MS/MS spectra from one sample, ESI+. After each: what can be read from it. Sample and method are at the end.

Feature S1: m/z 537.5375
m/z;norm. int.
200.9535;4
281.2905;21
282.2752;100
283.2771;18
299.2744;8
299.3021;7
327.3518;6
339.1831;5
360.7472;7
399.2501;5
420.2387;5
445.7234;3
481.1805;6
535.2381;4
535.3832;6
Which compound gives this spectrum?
Likely formula C34H68N2O2 ([M+H]+, ion C34H69N2O2+). This scan alone may not settle the call. (p = 0.93). It comes off at 8.5 min.
Candidates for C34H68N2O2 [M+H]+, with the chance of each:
  45% N-[2-(hexadecanoylamino)ethyl]hexadecanamide, CCCCCCCCCCCCCCCC(=O)NCCNC(=O)CCCCCCCCCCCCCCC
  55% something else
Peaks:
  299.3021 C18H39N2O+
  282.2752 C18H36NO+

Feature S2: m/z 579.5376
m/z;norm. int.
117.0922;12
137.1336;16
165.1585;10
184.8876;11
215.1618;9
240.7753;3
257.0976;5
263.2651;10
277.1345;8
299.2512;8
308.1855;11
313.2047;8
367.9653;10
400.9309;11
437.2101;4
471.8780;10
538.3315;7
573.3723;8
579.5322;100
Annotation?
Fragments with one fitting formula: 137.1336 C10H17+, 117.0922 C6H13O2+. It comes off at 8.3 min.

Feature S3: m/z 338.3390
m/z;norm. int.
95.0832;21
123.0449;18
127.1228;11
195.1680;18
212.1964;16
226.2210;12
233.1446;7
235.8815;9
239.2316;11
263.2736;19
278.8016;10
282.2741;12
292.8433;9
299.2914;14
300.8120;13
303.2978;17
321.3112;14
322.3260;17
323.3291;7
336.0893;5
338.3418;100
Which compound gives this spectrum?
Tentative composition C22H44NO+. This scan alone may not settle the call. It comes off at 8.4 min.

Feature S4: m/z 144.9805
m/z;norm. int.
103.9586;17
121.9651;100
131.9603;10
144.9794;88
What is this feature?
Reads as inorganic or metal-containing ion. (p = 0.80). It comes off at 8.5 min.

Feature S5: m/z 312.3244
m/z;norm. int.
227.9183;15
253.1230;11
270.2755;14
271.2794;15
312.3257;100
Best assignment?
Tentative composition C20H42NO+. It comes off at 8.4 min.

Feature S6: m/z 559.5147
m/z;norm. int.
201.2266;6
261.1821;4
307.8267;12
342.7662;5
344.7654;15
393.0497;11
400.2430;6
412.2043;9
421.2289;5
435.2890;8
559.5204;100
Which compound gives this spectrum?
Tentative composition C34H68N2NaO2+. This ion alone may not settle the call. It comes off at 8.5 min.

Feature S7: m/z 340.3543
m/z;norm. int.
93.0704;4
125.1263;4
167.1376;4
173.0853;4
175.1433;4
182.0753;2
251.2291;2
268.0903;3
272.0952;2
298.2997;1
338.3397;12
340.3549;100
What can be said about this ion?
Ion formula C22H46NO+; adduct and structure open. This scan alone may not settle the call. It comes off at 8.6 min.

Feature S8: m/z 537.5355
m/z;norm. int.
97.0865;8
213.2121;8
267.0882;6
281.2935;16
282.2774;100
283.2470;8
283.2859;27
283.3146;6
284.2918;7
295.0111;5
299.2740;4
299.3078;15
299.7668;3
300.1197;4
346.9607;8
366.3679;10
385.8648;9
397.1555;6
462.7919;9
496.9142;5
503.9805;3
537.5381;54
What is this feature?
[M+H]+ of C34H68N2O2; a weak lead is N-[2-(hexadecanoylamino)ethyl]hexadecanamide, CCCCCCCCCCCCCCCC(=O)NCCNC(=O)CCCCCCCCCCCCCCC or something close to it. (p = 0.68). It comes off at 8.5 min.
Candidates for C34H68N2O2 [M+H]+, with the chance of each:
  68% N-[2-(hexadecanoylamino)ethyl]hexadecanamide, CCCCCCCCCCCCCCCC(=O)NCCNC(=O)CCCCCCCCCCCCCCC
  32% something else
Peaks:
  537.5381 C34H69N2O2+ (precursor)
  366.3679 C24H48NO+
  299.3078 C18H39N2O+
  282.2774 C18H36NO+
  281.2935 C18H37N2+

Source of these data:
Organism: Staphylococcus aureus
Acquired on: maXis
Sample metadata: clinical group: atopic dermatitis; material: bacterial isolate extract; extract: ethyl acetate/methanol 50/50, SPE Oasis HLB
Project: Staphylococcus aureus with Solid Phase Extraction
